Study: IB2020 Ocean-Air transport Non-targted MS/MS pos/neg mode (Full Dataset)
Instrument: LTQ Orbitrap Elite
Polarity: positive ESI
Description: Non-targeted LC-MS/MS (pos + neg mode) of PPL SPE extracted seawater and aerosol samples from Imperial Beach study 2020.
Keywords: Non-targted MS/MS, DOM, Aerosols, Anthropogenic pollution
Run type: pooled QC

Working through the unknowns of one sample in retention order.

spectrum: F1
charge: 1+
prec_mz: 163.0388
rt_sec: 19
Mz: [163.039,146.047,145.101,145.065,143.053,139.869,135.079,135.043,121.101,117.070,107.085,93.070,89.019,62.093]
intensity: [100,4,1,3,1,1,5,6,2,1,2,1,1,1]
Ion formula probably C9H7O3+. The call may need more than this one scan.

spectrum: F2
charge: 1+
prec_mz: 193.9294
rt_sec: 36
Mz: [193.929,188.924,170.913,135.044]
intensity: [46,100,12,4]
Likely inorganic or metal-containing ion.

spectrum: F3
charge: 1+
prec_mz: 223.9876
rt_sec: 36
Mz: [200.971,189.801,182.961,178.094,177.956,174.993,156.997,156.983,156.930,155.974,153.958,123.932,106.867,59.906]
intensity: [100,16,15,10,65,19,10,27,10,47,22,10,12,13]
Likely inorganic or metal-containing ion.

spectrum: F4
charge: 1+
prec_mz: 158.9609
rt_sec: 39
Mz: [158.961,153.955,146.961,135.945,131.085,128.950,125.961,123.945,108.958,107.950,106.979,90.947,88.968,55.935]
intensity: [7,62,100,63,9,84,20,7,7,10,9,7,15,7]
Likely inorganic or metal-containing ion.

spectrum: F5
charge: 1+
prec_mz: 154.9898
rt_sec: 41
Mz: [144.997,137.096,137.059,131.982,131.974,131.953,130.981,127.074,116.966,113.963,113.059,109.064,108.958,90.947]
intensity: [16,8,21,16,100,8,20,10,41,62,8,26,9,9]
Likely inorganic or metal-containing ion.

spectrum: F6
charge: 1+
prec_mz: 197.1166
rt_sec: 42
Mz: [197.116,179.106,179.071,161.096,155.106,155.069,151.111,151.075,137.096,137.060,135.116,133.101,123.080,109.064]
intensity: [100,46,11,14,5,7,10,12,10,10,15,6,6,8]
Likely Loliolide, CC1(C)CC(O)CC2(C)OC(=O)C=C12 or a close isomer (C11H16O3, [M+H]+).
Structure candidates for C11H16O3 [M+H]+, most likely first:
Loliolide, CC1(C)CC(O)CC2(C)OC(=O)C=C12 (0.42)
not listed (0.58)
Peak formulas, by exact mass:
197.116 C11H17O3+ (precursor)
179.106 C11H15O2+ loss of H2O
161.096 C11H13O+ loss of 2 H2O
155.106 C9H15O2+ loss of C2H2O
155.069 C8H11O3+ loss of C3H6
151.111 C10H15O+ loss of CH2O2
151.075 C9H11O2+ loss of C2H6O
137.096 C9H13O+ loss of C2H4O2
137.060 C8H9O2+ loss of C3H8O
135.116 C10H15+ loss of CH2O3
133.101 C10H13+ loss of CH2O2 + H2O
123.080 C8H11O+ loss of C3H6O2
109.064 C7H9O+ loss of C4H8O2

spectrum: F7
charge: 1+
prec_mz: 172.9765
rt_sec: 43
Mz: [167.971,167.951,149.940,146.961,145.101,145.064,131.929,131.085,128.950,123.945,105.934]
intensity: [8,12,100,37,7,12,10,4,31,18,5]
Likely inorganic or metal-containing ion.

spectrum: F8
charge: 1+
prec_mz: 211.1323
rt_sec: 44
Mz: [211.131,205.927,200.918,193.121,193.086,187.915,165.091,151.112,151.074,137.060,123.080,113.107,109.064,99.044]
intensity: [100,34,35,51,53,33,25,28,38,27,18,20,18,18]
Ion formula C12H19O3+; adduct and structure open.
Peak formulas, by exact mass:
211.131 C12H19O3+ (precursor)
193.121 C12H17O2+ loss of H2O
165.091 C10H13O2+ loss of C2H6O
151.112 C10H15O+ loss of C2H4O2
151.074 C9H11O2+ loss of C3H8O
137.060 C8H9O2+ loss of C4H10O
123.080 C8H11O+ loss of C4H8O2
109.064 C7H9O+ loss of C5H10O2
99.044 C5H7O2+ loss of C7H12O
